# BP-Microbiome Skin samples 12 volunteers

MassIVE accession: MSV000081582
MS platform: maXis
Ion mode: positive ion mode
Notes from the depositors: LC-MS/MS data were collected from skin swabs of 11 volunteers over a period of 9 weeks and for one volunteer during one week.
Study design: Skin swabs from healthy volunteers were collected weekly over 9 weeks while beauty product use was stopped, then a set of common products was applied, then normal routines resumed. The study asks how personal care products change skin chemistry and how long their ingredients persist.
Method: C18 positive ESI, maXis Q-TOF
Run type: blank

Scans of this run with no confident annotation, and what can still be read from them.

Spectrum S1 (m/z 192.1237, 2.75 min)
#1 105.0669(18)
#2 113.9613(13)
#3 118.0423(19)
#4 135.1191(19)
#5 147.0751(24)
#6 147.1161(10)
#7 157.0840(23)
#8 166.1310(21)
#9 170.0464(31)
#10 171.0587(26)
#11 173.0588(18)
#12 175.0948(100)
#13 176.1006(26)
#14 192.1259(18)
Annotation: Ion formula C8H18NO4+; adduct and structure open. This scan alone may not settle the call. Much of the strong signal is not assigned to this ion.

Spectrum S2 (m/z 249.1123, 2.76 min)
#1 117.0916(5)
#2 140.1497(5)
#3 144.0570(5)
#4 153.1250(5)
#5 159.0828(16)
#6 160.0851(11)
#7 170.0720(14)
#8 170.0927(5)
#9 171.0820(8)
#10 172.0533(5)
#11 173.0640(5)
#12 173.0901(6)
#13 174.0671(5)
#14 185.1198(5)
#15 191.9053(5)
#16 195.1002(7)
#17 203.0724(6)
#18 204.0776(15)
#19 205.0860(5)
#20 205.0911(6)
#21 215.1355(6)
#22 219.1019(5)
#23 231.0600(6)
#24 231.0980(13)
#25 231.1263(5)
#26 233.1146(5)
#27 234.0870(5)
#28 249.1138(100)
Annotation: Best ion formula, uncertain: C14H17O4+.

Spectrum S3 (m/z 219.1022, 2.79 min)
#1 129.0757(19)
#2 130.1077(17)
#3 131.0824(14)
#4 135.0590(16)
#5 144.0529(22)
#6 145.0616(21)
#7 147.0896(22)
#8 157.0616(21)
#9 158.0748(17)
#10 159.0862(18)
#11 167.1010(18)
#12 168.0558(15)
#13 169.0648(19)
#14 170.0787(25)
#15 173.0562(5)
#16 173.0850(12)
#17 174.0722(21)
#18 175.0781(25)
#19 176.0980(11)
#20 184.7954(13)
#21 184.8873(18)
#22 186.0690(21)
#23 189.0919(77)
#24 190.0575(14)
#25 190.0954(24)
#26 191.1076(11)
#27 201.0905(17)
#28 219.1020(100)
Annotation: Ion formula C13H15O3+; adduct and structure open. May be an in-source fragment. Much of the strong signal is not assigned to this ion.

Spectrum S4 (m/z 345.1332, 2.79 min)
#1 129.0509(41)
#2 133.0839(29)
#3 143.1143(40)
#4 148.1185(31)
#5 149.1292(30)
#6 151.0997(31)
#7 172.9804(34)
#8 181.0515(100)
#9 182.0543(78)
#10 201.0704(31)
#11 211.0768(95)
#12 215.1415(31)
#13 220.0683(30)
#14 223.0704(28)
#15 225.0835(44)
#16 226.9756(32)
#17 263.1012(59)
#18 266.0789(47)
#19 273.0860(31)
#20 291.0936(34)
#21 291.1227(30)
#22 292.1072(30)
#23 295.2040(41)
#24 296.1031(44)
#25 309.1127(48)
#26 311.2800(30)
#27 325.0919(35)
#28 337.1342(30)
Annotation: Best ion formula, uncertain: C19H21O6+. This scan alone may not settle the call. Much of the strong signal is not assigned to this ion.

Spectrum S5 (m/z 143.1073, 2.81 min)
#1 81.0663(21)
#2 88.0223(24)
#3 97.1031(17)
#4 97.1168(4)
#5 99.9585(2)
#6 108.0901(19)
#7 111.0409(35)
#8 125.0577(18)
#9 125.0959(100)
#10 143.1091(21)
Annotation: Likely formula C8H14O2 ([M+H]+, ion C8H15O2+).

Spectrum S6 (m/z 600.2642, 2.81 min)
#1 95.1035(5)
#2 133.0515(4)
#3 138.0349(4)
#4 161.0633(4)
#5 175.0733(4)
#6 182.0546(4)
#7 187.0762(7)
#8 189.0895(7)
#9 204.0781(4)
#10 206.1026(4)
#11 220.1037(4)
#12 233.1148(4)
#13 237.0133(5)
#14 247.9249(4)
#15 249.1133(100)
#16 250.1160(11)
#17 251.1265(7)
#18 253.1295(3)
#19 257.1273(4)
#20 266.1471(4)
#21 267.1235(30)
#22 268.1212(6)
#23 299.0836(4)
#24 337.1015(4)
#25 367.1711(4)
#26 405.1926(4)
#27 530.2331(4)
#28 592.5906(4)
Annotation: [M+NH4]+ of C28H38O13; a weak lead is Lyoniresinol 9'-glucoside, COc1cc(C2c3c(cc(OC)c(O)c3OC)CC(CO)C2COC2OC(CO)C(O)C(O)C2O)cc(OC)c1O or something close to it.
Assigned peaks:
- 187.0762: C12H11O2+
- 189.0895: C12H13O2+
- 206.1026: C8H16NO5+
- 249.1133: C14H17O4+
- 251.1265: C14H19O4+
- 267.1235: C14H19O5+
Chance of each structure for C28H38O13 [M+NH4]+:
- Lyoniresinol 9'-glucoside, COc1cc(C2c3c(cc(OC)c(O)c3OC)CC(CO)C2COC2OC(CO)C(O)C(O)C2O)cc(OC)c1O: 53%
- Lyoniresinol 9-glucoside, COc1cc(C2c3c(cc(OC)c(O)c3OC)CC(COC3OC(CO)C(O)C(O)C3O)C2CO)cc(OC)c1O: 17%
- something else: 30%

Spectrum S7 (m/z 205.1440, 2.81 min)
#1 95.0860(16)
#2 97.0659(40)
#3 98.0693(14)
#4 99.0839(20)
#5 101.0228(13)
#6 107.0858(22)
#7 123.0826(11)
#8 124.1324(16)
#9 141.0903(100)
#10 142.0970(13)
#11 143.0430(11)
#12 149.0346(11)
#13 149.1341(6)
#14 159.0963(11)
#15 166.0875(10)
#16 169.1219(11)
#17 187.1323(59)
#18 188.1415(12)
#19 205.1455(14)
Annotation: Likely formula C10H20O4 ([M+H]+, ion C10H21O4+).
Assigned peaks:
- 95.0860: C7H11+
- 97.0659: C6H9O+
- 101.0228: C4H5O3+
- 107.0858: C8H11+ (loss of C2H10O4)
- 141.0903: C8H13O2+ (loss of C2H8O2)
- 169.1219: C10H17O2+ (loss of 2 H2O)
- 187.1323: C10H19O3+ (loss of H2O)
- 205.1455: C10H21O4+ (precursor)

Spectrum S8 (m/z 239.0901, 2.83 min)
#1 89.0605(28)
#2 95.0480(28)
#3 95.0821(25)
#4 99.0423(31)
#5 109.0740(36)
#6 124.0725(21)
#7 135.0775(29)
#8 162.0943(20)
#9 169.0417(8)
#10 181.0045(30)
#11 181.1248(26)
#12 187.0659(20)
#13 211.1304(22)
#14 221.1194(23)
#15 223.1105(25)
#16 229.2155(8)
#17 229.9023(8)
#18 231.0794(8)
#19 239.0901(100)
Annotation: Best ion formula, uncertain: C10H16NaO5+. This ion alone may not settle the call.

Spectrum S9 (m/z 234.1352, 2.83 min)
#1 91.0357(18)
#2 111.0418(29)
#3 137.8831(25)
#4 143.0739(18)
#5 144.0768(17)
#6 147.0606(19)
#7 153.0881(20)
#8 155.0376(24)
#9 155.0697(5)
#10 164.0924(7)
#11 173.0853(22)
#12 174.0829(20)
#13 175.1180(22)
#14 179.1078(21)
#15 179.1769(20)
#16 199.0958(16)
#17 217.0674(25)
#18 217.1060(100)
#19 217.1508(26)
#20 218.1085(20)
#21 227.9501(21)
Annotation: Ion formula C10H20NO5+; adduct and structure open. This scan alone may not settle the call. Much of the strong signal is not assigned to this ion.

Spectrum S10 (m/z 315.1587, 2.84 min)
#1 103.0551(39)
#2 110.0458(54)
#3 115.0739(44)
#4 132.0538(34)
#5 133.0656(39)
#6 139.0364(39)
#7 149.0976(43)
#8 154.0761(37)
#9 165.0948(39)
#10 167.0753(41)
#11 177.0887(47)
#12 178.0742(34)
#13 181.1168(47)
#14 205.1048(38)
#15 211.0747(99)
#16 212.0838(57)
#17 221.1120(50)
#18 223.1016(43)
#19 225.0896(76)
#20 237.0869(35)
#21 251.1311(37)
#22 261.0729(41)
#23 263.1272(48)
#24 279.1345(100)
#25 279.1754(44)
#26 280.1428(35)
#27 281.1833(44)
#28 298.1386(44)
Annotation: Best ion formula, uncertain: C19H23O4+. Much of the strong signal is not assigned to this ion.

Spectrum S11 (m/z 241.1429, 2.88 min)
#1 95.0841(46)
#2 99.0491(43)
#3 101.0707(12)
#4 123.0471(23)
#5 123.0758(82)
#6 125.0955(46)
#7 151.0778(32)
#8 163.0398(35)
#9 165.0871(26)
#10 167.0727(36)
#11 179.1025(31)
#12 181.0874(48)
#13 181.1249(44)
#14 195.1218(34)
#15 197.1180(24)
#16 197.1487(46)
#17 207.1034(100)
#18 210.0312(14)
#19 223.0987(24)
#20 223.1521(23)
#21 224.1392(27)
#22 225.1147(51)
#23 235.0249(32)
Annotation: Best ion formula, uncertain: C13H21O4+. The call may need more than this one scan. Much of the strong signal is not assigned to this ion.

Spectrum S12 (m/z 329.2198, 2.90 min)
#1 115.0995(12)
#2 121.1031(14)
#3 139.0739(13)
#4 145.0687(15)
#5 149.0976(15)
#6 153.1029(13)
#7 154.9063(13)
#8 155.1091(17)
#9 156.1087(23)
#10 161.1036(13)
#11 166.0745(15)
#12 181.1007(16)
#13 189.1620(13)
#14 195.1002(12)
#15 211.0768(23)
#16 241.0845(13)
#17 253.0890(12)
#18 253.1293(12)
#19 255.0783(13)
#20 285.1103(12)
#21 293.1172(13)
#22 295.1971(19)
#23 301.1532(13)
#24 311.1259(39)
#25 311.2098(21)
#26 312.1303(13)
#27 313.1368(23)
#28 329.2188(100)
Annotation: Best ion formula, uncertain: C15H29N4O4+. The call may need more than this one scan. Much of the strong signal is not assigned to this ion.

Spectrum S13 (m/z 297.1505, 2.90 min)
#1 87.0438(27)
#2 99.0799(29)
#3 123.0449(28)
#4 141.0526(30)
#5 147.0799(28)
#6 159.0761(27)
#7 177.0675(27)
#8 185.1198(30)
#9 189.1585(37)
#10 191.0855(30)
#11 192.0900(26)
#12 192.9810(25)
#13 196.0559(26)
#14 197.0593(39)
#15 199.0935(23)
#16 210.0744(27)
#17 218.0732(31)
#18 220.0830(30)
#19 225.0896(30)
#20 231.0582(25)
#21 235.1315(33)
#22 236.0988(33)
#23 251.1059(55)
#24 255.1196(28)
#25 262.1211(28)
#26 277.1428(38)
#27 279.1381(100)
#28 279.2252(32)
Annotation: Best ion formula, uncertain: C19H21O3+. This scan alone may not settle the call. Much of the strong signal is not assigned to this ion.

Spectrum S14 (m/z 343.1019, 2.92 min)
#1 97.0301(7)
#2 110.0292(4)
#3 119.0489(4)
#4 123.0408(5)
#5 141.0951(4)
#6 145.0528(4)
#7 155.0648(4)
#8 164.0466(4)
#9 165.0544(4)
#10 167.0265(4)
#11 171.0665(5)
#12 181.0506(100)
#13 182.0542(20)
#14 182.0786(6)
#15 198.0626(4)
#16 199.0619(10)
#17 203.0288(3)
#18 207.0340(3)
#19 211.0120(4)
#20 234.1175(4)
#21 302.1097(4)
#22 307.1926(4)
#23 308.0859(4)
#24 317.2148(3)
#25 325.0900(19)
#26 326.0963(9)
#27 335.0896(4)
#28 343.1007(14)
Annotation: Best ion formula, uncertain: C15H19O9+.
Assigned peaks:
- 171.0665: C8H11O4+
- 181.0506: C9H9O4+
- 325.0900: C15H17O8+ (loss of H2O)
- 343.1007: C15H19O9+ (precursor)

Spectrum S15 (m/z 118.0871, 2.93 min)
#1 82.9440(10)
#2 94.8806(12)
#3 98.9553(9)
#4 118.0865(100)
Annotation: Best ion formula, uncertain: C5H12NO2+. This scan alone may not settle the call.

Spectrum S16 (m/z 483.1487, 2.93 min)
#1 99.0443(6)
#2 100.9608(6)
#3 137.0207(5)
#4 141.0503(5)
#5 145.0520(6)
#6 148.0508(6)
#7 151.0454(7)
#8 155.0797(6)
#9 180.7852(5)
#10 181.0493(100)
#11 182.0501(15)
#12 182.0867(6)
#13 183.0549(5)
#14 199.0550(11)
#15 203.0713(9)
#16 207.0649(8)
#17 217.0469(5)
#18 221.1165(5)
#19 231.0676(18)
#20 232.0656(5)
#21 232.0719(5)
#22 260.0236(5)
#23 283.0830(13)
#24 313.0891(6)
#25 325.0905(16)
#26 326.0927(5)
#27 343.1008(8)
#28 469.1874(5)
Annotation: Best ion formula, uncertain: C22H27O12+. This ion alone may not settle the call.
Assigned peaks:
- 99.0443: C5H7O2+
- 181.0493: C9H9O4+
- 203.0713: C12H11O3+
- 207.0649: C11H11O4+
- 221.1165: C13H17O3+
- 283.0830: C13H15O7+
- 313.0891: C14H17O8+
- 325.0905: C15H17O8+
- 343.1008: C15H19O9+

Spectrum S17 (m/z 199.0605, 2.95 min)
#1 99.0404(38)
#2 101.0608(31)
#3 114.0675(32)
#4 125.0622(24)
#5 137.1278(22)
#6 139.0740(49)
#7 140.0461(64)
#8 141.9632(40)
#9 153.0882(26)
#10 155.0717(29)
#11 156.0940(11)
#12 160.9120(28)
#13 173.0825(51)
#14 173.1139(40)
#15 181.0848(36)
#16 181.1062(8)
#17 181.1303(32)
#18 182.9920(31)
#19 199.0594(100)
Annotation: Ion formula C9H11O5+; adduct and structure open. This scan alone may not settle the call. Much of the strong signal is not assigned to this ion.

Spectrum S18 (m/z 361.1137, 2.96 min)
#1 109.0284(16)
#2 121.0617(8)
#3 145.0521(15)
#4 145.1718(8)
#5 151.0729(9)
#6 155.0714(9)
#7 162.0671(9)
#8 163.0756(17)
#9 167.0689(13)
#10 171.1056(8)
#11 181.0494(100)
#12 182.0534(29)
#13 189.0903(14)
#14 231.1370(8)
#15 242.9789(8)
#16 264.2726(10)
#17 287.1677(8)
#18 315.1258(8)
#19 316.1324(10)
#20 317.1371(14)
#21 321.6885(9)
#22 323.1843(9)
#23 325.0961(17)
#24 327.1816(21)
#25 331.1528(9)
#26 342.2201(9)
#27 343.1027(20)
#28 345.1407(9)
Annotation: Best ion formula, uncertain: C15H21O10+. This ion alone may not settle the call.
Assigned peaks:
- 109.0284: C6H5O2+
- 155.0714: C8H11O3+
- 163.0756: C10H11O2+
- 167.0689: C9H11O3+
- 181.0494: C9H9O4+
- 189.0903: C12H13O2+
- 343.1027: C15H19O9+ (loss of H2O)

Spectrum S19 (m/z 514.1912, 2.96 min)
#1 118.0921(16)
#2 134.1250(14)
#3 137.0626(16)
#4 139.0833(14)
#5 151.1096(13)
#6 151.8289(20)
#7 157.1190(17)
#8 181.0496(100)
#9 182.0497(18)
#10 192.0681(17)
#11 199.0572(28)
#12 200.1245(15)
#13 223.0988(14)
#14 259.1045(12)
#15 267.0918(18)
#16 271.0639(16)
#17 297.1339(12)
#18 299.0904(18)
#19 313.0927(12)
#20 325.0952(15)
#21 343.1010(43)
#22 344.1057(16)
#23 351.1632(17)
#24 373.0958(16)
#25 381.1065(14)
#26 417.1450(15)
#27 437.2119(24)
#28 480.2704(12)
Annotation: Best ion formula, uncertain: C23H32NO12+. This scan alone may not settle the call. Much of the strong signal is not assigned to this ion.
